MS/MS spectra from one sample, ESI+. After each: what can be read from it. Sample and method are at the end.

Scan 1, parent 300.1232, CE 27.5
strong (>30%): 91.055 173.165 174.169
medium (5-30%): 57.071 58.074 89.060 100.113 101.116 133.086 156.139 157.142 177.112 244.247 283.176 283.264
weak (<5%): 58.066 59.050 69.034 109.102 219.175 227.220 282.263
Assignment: Fragments with one fitting formula: 156.139 C9H18NO+, 133.086 C6H13O3+, 100.113 C6H14N+, 91.055 C7H7+, 89.060 C4H9O2+. The spectrum may be mixed. Observed at 1.0 min.

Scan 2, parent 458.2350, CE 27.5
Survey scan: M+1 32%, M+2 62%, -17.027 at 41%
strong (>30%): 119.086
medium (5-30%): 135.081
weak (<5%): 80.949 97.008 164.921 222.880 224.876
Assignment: Fragments with one fitting formula: 135.081 C9H11O+, 119.086 C9H11+. Observed at 1.1 min.

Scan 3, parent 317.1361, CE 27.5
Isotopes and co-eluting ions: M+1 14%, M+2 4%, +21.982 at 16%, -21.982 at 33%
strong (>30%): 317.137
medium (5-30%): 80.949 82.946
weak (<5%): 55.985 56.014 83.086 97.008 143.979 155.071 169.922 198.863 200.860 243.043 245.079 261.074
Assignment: Losses from the precursor: C4H8 to 261.074. Fragments with one fitting formula: 155.071 C8H11O3+. Observed at 1.1 min.

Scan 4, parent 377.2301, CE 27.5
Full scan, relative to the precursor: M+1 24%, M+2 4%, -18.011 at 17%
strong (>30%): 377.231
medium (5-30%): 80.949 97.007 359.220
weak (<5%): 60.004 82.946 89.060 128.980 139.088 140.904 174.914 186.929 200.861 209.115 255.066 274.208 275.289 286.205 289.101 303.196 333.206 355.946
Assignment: Losses from the precursor: H2O to 359.220. Fragments with one fitting formula: 89.060 C4H9O2+. Observed at 1.0 min.

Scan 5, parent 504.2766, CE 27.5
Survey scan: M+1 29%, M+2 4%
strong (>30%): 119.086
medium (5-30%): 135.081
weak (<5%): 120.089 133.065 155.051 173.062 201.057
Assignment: Fragments with one fitting formula: 135.081 C9H11O+, 119.086 C9H11+. Observed at 1.1 min.

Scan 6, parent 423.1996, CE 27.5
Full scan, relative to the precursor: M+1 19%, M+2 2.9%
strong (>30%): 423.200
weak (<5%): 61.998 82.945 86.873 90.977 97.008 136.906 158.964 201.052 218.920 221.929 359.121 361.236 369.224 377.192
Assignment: Ion formula probably C17H36KO9+. Another ion of the same compound would help confirm this. Observed at 1.0 min.

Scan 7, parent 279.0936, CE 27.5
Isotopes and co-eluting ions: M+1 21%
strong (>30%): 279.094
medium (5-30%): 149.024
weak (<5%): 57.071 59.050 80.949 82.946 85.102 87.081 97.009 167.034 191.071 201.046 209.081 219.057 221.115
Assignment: Ion formula probably C18H16OP+. Observed at 1.0 min.

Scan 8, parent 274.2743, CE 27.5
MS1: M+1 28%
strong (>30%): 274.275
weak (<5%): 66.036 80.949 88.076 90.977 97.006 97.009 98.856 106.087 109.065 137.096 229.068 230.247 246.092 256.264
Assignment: Ion formula probably C16H36NO2+. Observed at 1.1 min.

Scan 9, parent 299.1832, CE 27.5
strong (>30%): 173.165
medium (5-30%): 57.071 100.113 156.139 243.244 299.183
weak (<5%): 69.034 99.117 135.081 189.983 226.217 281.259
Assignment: Ranked ion formulas (unconfirmed): C12H23N6O3+, score 0.55. The first would be C12H22N6O3 as [M+H]+. Assuming C12H23N6O3+: fragment formulas: 173.165 C9H21N2O+, 156.139 C9H18NO+, 100.113 C6H14N+, 99.117 C7H15+, 57.071 C4H9+. The spectrum may be mixed. Observed at 1.0 min.

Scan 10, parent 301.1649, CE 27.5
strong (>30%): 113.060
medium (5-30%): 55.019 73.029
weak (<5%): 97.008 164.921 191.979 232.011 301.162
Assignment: Ion formula probably C15H25O6+. The spectrum may be mixed. Observed at 1.1 min.
Possible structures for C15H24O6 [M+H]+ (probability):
0.30 2-[2-(2-prop-2-enoyloxypropoxy)propoxy]propyl prop-2-enoate, C=CC(=O)OCC(C)OCC(C)OCC(C)OC(=O)C=C
0.17 C=CC(=O)OCC(C)OCC(C)OC(C)COC(=O)C=C
0.04 C=CC(=O)OC(C)COCC(C)OCC(C)OC(=O)C=C
0.49 other
Peak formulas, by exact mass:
55.019 C3H3O+
73.029 C3H5O2+
113.060 C6H9O2+
301.162 precursor

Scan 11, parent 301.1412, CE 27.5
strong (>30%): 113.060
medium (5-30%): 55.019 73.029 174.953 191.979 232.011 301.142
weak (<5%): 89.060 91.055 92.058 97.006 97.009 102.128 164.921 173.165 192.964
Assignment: Ion formula probably C16H22NaO4+. This scan alone may not settle the call. The spectrum may be mixed. Observed at 1.0 min.
Peak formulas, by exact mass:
55.019 C3H3O+
73.029 C3H5O2+
91.055 C7H7+
113.060 C6H9O2+
301.142 precursor

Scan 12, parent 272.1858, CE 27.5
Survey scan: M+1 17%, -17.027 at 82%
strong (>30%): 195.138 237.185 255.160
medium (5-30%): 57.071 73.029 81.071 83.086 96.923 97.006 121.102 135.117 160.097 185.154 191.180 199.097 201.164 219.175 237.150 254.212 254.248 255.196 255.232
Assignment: Losses from the precursor: NH3 to 255.160. Fragments with one fitting formula: 160.097 C7H14NO3+, 135.117 C10H15+, 121.102 C9H13+. Observed at 1.1 min.

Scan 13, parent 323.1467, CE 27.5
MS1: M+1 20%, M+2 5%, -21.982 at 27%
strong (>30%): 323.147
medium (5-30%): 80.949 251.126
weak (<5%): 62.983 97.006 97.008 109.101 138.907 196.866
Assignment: Likely formula C15H24O6 ([M+Na]+, ion C15H24NaO6+). Another ion of the same compound would help confirm this. Observed at 1.1 min.
Peak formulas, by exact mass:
109.101 C8H13+
251.126 C12H20NaO4+ (C3H4O2 lost)
323.147 precursor

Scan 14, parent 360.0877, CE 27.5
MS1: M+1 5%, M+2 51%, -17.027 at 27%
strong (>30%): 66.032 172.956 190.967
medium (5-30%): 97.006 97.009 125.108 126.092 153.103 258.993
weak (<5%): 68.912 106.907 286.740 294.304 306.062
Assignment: Fragments with one fitting formula: 153.103 C8H13N2O+, 126.092 C7H12NO+, 125.108 C7H13N2+. Observed at 1.1 min.

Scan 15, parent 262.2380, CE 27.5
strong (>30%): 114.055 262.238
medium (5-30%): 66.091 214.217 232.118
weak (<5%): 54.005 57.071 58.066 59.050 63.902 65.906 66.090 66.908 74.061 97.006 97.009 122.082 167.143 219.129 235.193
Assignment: Ion formula probably C14H32NO3+. The spectrum may be mixed. Observed at 1.0 min.

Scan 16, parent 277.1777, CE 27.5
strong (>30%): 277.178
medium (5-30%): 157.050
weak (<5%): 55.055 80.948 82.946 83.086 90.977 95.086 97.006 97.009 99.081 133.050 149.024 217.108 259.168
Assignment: The ion is C15H26NaO3+. Another ion of the same compound would help confirm this. The spectrum may be mixed. Observed at 1.0 min.

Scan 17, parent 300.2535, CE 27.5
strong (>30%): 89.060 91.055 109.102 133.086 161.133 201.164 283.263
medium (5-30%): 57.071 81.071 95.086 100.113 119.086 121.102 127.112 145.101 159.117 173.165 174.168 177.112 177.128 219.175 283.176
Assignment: Ion formula probably C17H34NO3+. This spectrum alone may not be enough to confirm it. The spectrum may be mixed. Observed at 1.1 min.
Peak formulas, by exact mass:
57.071 C4H9+
81.071 C6H9+
91.055 C7H7+
95.086 C7H11+
109.102 C8H13+
119.086 C9H11+
121.102 C9H13+
127.112 C8H15O+
145.101 C11H13+
159.117 C12H15+
161.133 C12H17+
201.164 C15H21+ (C2H13NO3 lost)
219.175 C15H23O+ (C2H11NO2 lost)

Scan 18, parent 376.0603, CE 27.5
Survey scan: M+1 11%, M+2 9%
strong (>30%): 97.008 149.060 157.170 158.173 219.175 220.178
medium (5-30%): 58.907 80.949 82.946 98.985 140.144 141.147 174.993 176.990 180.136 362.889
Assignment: Fragments with one fitting formula: 157.170 C9H21N2+, 140.144 C9H18N+. Observed at 1.1 min.

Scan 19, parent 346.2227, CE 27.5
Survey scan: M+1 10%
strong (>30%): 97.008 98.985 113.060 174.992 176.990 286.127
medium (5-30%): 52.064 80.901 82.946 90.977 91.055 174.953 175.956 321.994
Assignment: Fragments with one fitting formula: 113.060 C6H9O2+, 91.055 C7H7+. Observed at 1.1 min.

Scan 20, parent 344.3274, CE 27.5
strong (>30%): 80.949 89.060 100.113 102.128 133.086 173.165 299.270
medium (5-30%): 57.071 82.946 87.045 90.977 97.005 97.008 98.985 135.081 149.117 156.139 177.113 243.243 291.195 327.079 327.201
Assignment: Losses from the precursor: C2H7N to 299.270. Fragments with one fitting formula: 173.165 C9H21N2O+, 156.139 C9H18NO+, 135.081 C9H11O+, 133.086 C6H13O3+, 102.128 C6H16N+, 100.113 C6H14N+, 89.060 C4H9O2+. The spectrum may be mixed. Observed at 1.0 min.

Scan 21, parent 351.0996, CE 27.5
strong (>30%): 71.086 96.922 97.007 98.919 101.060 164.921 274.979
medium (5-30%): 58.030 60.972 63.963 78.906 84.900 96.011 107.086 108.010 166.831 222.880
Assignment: The ion is C19H20KO4+. Another ion of the same compound would help confirm this. The spectrum may be mixed. Observed at 1.0 min.

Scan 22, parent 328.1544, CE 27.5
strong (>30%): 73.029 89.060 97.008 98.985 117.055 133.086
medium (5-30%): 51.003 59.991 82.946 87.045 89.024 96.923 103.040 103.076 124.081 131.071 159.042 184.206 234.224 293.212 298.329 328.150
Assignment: Fragments with one fitting formula: 133.086 C6H13O3+, 131.071 C6H11O3+, 117.055 C5H9O3+, 103.076 C5H11O2+, 103.040 C4H7O3+, 89.060 C4H9O2+, 89.024 C3H5O3+, 87.045 C4H7O2+. The spectrum may be mixed. Observed at 1.0 min.

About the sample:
Source: Homo sapiens
MS platform: Thermo Q Exactive Orbitrap
Run details: treatment: adipogenic differentiation cocktail; extract: ACN phase; time: day 0; strain: TERT-hWA; material: Adipocyte spheroids; method: ACN phase; reversed phase C18; positive mode
Study: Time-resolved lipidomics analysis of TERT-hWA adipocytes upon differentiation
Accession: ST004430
